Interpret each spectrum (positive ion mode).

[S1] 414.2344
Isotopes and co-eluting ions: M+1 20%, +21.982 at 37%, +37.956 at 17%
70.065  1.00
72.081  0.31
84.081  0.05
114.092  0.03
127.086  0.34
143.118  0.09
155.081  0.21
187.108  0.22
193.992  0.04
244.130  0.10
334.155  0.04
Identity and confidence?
Tentatively CC(N)C(=O)NC(C(=O)NCC(=O)N1CCCC1C(=O)NC(C)C(=O)O)C(C)C or a related isomer (C18H31N5O6, [M+H]+). Estimated probability 0.51. RT 6.7 min. CE 50.
Candidates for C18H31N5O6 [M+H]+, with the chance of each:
- CC(N)C(=O)NC(C(=O)NCC(=O)N1CCCC1C(=O)NC(C)C(=O)O)C(C)C (0.39)
- CC(NC(=O)C1CCCN1C(=O)CNC(=O)C(C)NC(=O)C(N)C(C)C)C(=O)O (in silico) (0.03)
- not listed (0.58)
Annotated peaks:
- 70.065 = C4H8N+
- 72.081 = C4H10N+
- 84.081 = C5H10N+
- 127.086 = C6H11N2O+
- 143.118 = C7H15N2O+
- 155.081 = C7H11N2O2+
- 187.108 = C8H15N2O3+
- 244.130 = C10H18N3O4+

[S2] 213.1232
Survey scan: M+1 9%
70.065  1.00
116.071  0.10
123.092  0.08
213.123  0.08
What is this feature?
Tentatively Pro-Pro, O=C(O)C1CCCN1C(=O)C1CCCN1 or a related isomer (C10H16N2O3, [M+H]+). Estimated probability 0.58. RT 6.7 min. CE 50.
Candidates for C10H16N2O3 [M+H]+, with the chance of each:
- Pro-Pro, O=C(O)C1CCCN1C(=O)C1CCCN1 (0.58)
- not listed (0.42)
Annotated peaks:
- 70.065 = C4H8N+
- 116.071 = C5H10NO2+ (loss of C5H7NO)
- 123.092 = C7H11N2+ (loss of C3H6O3)
- 213.123 = precursor

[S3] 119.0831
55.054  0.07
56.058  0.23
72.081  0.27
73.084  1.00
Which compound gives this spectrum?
Fragments with one fitting formula: 72.081 C4H10N+, 55.054 C4H7+. The spectrum may be mixed. RT 6.7 min. CE 50.

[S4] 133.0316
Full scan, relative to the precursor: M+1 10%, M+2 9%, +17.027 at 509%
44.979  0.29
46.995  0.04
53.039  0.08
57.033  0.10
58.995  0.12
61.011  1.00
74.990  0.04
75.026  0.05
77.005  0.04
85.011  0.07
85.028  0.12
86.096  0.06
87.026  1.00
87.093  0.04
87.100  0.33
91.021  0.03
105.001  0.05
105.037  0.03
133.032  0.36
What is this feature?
Likely formula C5H8O2S ([M+H]+, ion C5H9O2S+). Estimated probability 0.73. RT 6.7 min. CE 50.
Candidates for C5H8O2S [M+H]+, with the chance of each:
- 3-methylsulfanyloxolan-2-one, CSC1CCOC1=O (0.19)
- not listed (0.81)
Annotated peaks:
- 44.979 = CHS+ (loss of C4H8O2)
- 46.995 = CH3S+ (loss of C4H6O2)
- 53.039 = C4H5+ (loss of CH4O2S)
- 57.033 = C3H5O+ (loss of C2H4OS)
- 58.995 = C2H3S+ (loss of C3H6O2)
- 61.011 = C2H5S+ (loss of C3H4O2)
- 75.026 = C3H7S+ (loss of C2H2O2)
- 85.011 = C4H5S+ (loss of CH4O2)
- 85.028 = C4H5O2+ (loss of CH4S)
- 87.026 = C4H7S+ (loss of CH2O2)
- 105.001 = C3H5O2S+ (loss of C2H4)
- 133.032 = precursor

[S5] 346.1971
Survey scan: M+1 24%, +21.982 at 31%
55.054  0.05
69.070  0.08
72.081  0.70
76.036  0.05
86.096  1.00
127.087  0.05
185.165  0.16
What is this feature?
Tentatively Leu-Asp-Val, CC(C)CC(N)C(=O)NC(CC(=O)O)C(=O)NC(C(=O)O)C(C)C or a related isomer (C15H27N3O6, [M+H]+). Likely class: Polypeptides. Estimated probability 0.51. RT 6.7 min. CE 50.
Annotated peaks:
- 55.054 = C4H7+
- 69.070 = C5H9+
- 72.081 = C4H10N+
- 86.096 = C5H12N+
- 127.087 = C6H11N2O+
- 185.165 = C10H21N2O+

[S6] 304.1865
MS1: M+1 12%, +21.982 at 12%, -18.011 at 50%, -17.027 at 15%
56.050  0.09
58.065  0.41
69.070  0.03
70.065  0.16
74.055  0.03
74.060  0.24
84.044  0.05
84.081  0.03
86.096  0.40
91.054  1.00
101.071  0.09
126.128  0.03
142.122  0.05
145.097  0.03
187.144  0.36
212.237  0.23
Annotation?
Tentatively Thr-Ile-Ala, CCC(C)C(NC(=O)C(N)C(C)O)C(=O)NC(C)C(=O)O or a related isomer (C13H25N3O5, [M+H]+). Estimated probability 0.60. RT 6.7 min. CE 50.
Candidates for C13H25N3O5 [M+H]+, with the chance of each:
- Thr-Ile-Ala, CCC(C)C(NC(=O)C(N)C(C)O)C(=O)NC(C)C(=O)O (0.60)
- Thr-Leu-Ala, CC(C)CC(NC(=O)C(N)C(C)O)C(=O)NC(C)C(=O)O (0.04)
- Thr-Ala-Ile, CCC(C)C(NC(=O)C(C)NC(=O)C(N)C(C)O)C(=O)O (0.03)
- not listed (0.33)
Annotated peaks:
- 56.050 = C3H6N+
- 58.065 = C3H8N+
- 70.065 = C4H8N+
- 74.060 = C3H8NO+
- 84.044 = C4H6NO+
- 86.096 = C5H12N+
- 91.054 = C7H7+
- 101.071 = C4H9N2O+
- 142.122 = C8H16NO+
- 187.144 = C9H19N2O2+

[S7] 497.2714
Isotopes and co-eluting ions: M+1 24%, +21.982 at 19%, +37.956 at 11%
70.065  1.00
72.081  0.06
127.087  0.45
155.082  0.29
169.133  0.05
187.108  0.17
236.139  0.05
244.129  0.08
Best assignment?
Tentatively CC(NC(=O)C1CCCN1C(=O)CNC(=O)C(NC(=O)C1CCCN1C(=O)CN)C(C)C)C(=O)O or a related isomer (C22H36N6O7, [M+H]+). Estimated probability 0.55. RT 6.7 min. CE 50.
Candidates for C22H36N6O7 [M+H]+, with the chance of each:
- CC(NC(=O)C1CCCN1C(=O)CNC(=O)C(NC(=O)C1CCCN1C(=O)CN)C(C)C)C(=O)O (0.55)
- not listed (0.45)
Annotated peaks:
- 70.065 = C4H8N+
- 72.081 = C4H10N+
- 127.087 = C6H11N2O+
- 155.082 = C7H11N2O2+
- 169.133 = C9H17N2O+
- 187.108 = C8H15N2O3+
- 236.139 = C12H18N3O2+
- 244.129 = C10H18N3O4+

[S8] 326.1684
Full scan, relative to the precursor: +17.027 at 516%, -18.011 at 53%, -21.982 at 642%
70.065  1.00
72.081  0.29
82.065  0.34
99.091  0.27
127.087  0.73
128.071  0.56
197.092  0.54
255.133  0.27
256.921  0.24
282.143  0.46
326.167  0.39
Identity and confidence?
Likely formula C13H25N3O5 ([M+Na]+, ion C13H25N3NaO5+). This scan alone may not settle the call. Estimated probability 0.78. RT 6.7 min. CE 50.
Annotated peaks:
- 70.065 = C4H8N+
- 72.081 = C4H10N+
- 82.065 = C5H8N+
- 99.091 = C5H11N2+
- 127.087 = C6H11N2O+
- 128.071 = C6H10NO2+
- 197.092 = C9H13N2O3+
- 255.133 = C12H19N2O4+ (loss of CH6NNaO)
- 282.143 = C11H21N3NaO4+ (loss of C2H4O)
- 326.167 = precursor

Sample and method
MS platform: Thermo Orbitrap Exploris 240
This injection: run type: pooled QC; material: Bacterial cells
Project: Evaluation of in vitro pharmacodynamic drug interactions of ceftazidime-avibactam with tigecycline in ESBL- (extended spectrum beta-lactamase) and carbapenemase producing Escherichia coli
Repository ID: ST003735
